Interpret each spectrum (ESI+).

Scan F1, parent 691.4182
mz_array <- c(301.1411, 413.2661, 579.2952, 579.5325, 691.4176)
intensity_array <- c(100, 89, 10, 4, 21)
label <- c("C16H22NaO4+", NA, "C32H44NaO8+", NA, "precursor")
Ion formula probably C40H60NaO8+. Estimated probability 0.68. Retention 673 s.

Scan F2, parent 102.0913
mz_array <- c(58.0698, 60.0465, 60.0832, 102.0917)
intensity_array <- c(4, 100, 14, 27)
Ion formula probably C5H12NO+. Much of the strong signal is not assigned to this ion. Retention 992 s.

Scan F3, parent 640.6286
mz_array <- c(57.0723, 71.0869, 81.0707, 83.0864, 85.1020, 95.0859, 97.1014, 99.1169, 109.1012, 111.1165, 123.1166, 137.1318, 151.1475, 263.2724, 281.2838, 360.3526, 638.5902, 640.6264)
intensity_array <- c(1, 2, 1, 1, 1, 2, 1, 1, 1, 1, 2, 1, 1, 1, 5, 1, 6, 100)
Fragments with one fitting formula: 151.1475 C11H19+, 137.1318 C10H17+, 123.1166 C9H15+, 111.1165 C8H15+, 109.1012 C8H13+, 99.1169 C7H15+, 97.1014 C7H13+, 95.0859 C7H11+. Retention 550 s.

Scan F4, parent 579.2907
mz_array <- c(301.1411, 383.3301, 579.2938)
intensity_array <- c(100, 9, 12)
label <- c("C16H22NaO4+", NA, "precursor")
Ion formula probably C32H44NaO8+. Estimated probability 0.71. Retention 599 s.

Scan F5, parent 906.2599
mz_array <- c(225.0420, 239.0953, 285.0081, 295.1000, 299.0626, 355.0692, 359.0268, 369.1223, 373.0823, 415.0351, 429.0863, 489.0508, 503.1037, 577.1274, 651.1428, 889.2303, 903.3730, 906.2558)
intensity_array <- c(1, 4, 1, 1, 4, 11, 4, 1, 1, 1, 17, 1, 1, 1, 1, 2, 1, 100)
Reads as siloxane background ion. Estimated probability 0.95. Retention 562 s.

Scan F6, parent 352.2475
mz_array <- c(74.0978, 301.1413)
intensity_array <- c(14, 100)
Ion formula probably C20H34NO4+. This scan alone may not settle the call. Much of the strong signal is not assigned to this ion. Retention 577 s.

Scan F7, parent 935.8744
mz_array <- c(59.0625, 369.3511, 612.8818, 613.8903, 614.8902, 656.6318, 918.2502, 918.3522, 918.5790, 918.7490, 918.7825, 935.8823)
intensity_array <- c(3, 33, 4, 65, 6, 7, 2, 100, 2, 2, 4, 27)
Ion formula C58H115N2O6+; adduct and structure open. This ion alone may not settle the call. Much of the strong signal is not assigned to this ion. Retention 668 s.

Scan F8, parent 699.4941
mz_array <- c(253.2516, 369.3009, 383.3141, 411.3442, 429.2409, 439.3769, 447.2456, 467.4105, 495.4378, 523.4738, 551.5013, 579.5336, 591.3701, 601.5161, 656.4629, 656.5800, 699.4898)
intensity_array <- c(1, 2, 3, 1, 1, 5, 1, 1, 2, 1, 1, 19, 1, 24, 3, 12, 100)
label <- c(NA, "C22H41O4+", NA, NA, NA, NA, NA, "C29H55O4+", NA, NA, NA, "C35H72NaO4+", NA, "C37H70NaO4+ (H3PO4 lost)", NA, NA, "precursor")
Tentatively the lipid PA 34:0 (C37H73O8P, [M+Na]+). This ion alone may not settle the call. Estimated probability 0.64. Retention 525 s.

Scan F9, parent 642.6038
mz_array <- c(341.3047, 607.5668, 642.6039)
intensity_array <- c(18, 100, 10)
label <- c("C21H41O3+", "C39H75O4+ (H2O + NH3 lost)", "precursor")
Ion formula probably C39H80NO5+. Retention 530 s.

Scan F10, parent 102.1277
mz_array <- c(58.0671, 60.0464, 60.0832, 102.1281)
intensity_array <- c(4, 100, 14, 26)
Ion formula probably C6H16N+. Much of the strong signal is not assigned to this ion. Retention 796 s.

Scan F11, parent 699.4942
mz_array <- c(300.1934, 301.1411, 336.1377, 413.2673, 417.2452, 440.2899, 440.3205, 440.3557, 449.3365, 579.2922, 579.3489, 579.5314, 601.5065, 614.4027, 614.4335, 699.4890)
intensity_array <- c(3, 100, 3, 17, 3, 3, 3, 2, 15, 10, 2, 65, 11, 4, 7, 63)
label <- c(NA, NA, NA, "C19H42O7P+", NA, NA, NA, NA, "C24H50O5P+", NA, NA, "C35H72NaO4+", NA, NA, NA, "precursor")
Tentatively the lipid PA 34:0 (C37H73O8P, [M+Na]+). Estimated probability 0.69. Retention 568 s.

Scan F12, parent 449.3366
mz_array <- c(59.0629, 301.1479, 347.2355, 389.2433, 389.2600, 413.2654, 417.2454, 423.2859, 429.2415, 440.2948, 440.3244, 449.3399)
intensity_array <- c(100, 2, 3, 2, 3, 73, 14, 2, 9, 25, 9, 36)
Ion formula probably C29H46NaO2+. May be an in-source fragment. Much of the strong signal is not assigned to this ion. Retention 567 s.

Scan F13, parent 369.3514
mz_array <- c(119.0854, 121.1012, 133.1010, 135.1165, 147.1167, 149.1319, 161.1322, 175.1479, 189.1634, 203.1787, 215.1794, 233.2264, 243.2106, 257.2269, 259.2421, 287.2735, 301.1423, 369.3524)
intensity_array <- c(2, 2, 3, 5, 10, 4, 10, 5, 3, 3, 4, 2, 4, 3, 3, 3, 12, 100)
label <- c("C9H11+", "C9H13+", "C10H13+", "C10H15+", "C11H15+", "C11H17+", "C12H17+", "C13H19+", "C14H21+", "C15H23+", "C16H23+", "C17H29+", "C18H27+", "C19H29+", "C19H31+", "C21H35+ (C6H10 lost)", NA, "precursor")
Ion formula C27H45+; adduct and structure open. Estimated probability 1.00. Retention 661 s.
Possible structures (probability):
  0.17 Cholesterol, CC(C)CCCC(C)C1CCC2C3CC=C4CC(O)CCC4(C)C3CCC12C as [M+H-H2O]+
  0.12 5-beta-cholestan-3-beta,6-beta-diol, CC(C)CCCC(C)C1CCC2C3CC(O)C4CC(O)CCC4(C)C3CCC12C as [M+H-2H2O]+
  0.09 CCCCCCC(C)C1CCC2C3CC=C4CC(O)CCC4(C)C3CCC12C as [M+H-H2O]+
  0.04 5beta-cholestane-3alpha,7alpha-diol, CC(C)CCCC(C)C1CCC2C3C(O)CC4CC(O)CCC4(C)C3CCC12C as [M+H-2H2O]+
  0.58 something else

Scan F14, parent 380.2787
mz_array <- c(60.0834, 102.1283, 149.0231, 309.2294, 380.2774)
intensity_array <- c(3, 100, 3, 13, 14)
Candidate ion formulas, none certain: C22H38NO4+ 0.62. Top candidate: [M+H]+ of C22H37NO4. Fragments with one fitting formula: 102.1283 C6H16N+. Retention 530 s.

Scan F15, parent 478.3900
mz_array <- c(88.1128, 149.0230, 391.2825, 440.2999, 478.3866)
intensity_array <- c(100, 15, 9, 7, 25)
label <- c("C5H14N+", "C8H5O3+", "C24H39O4+ (C5H13N lost)", NA, "precursor")
Ion formula probably C29H52NO4+. May be an in-source fragment. Estimated probability 0.50. Retention 665 s.

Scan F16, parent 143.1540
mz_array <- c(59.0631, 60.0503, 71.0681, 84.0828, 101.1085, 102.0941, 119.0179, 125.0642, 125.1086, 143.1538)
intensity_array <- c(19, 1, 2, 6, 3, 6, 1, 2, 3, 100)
Ion formula probably C8H19N2+. This ion alone may not settle the call. Retention 564 s.

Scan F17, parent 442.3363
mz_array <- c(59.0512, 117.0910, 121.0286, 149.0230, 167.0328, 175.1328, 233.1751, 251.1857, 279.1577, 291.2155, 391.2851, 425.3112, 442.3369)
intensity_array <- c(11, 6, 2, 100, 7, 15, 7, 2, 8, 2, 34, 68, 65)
Ion formula probably C21H48NO8+. Retention 570 s.

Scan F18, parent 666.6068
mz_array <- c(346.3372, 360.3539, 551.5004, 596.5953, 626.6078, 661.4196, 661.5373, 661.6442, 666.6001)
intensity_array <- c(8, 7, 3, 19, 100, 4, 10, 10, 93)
Reads as inorganic or metal-containing ion. Estimated probability 0.80. Retention 544 s.

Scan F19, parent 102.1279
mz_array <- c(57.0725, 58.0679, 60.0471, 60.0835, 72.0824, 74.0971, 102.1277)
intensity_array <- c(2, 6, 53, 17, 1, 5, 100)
Ion formula probably C6H16N+. Retention 589 s.

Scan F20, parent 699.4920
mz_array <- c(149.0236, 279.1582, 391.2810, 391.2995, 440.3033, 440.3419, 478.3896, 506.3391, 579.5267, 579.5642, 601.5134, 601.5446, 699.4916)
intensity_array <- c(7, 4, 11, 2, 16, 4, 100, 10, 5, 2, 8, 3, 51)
label <- c("C8H5O3+", "C16H23O4+", "C22H40NaO4+", NA, NA, NA, NA, NA, NA, NA, "C37H70NaO4+ (H3PO4 lost)", NA, "precursor")
Tentatively the lipid PA 34:0 (C37H73O8P, [M+Na]+). This ion alone may not settle the call. Estimated probability 0.50. Retention 665 s.

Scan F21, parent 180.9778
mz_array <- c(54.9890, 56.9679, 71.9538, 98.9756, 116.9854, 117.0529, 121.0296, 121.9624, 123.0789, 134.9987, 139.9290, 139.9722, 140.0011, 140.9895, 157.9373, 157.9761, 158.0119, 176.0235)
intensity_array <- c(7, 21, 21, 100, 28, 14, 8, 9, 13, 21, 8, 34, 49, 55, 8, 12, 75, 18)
Likely iron adduct ion: FeC7H9S+. This scan alone may not settle the call. Estimated probability 0.73. Retention 572 s.

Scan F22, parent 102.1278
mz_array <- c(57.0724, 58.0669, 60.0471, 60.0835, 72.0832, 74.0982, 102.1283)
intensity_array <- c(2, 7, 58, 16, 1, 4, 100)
Ion formula probably C6H16N+. Retention 563 s.

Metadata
Sample origin: Mus musculus
Run type: standard
Method: QTOF positive mode
Material: lipid standards
Dataset: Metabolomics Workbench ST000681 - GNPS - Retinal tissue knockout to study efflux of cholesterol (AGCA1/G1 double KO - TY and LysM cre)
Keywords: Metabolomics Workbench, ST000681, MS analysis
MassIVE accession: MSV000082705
